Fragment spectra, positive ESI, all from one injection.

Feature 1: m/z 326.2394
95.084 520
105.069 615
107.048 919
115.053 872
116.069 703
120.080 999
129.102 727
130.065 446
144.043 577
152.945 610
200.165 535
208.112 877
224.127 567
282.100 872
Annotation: Fragments with one fitting formula: 116.069 C5H10NO2+. Elutes at 6.1 min.

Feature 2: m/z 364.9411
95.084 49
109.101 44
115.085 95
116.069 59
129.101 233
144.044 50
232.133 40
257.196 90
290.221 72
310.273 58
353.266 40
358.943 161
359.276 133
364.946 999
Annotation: Fragments with one fitting formula: 116.069 C5H10NO2+, 115.085 C5H11N2O+. Elutes at 6.1 min.

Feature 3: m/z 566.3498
116.069 999 C5H10NO2+
120.080 333 C8H10N+
129.101 651
130.066 269 C9H8N+
144.043 180 C9H6NO+
170.060 213 C11H8NO+
176.055 253
213.123 497 C10H17N2O3+
261.127 241 C19H17O+
271.144 359
323.193 231
560.930 546
561.434 362
561.935 241
Annotation: Likely formula C28H47N5O7 ([M+H]+, ion C28H48N5O7+). A better scan would help confirm this. Elutes at 6.1 min.

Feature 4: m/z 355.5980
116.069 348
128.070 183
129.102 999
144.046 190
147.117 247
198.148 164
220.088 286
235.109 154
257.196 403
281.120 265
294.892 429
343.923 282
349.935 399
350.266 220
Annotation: Fragments with one fitting formula: 116.069 C5H10NO2+. Elutes at 6.1 min.

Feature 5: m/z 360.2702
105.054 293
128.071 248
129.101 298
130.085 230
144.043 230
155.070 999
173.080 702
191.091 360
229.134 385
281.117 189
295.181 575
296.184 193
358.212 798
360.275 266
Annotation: Not annotated. Elutes at 6.2 min.

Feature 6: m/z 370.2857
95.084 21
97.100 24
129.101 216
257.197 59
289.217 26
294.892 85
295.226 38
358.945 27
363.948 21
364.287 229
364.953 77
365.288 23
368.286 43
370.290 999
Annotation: Fragments with one fitting formula: 97.100 C7H13+. Elutes at 6.2 min.

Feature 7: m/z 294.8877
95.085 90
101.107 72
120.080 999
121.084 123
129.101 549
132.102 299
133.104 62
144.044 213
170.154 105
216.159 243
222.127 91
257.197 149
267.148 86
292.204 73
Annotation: No confident match or formula. Elutes at 6.2 min.

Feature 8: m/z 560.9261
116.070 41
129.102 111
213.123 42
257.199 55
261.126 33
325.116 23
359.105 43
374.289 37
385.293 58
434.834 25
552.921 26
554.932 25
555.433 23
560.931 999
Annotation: Fragments with one fitting formula: 116.070 C5H10NO2+. Elutes at 6.3 min.

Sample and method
Source: Photorhabdus or Xenorhabdus
MS platform: impact
Preparation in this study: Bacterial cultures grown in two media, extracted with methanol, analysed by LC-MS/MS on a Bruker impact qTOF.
Sample metadata: extract: methanol; method: Bruker impact qTOF LC-MS/MS; material: bacterial culture extract
Dataset: PhotoXeno Thai screen
Accession: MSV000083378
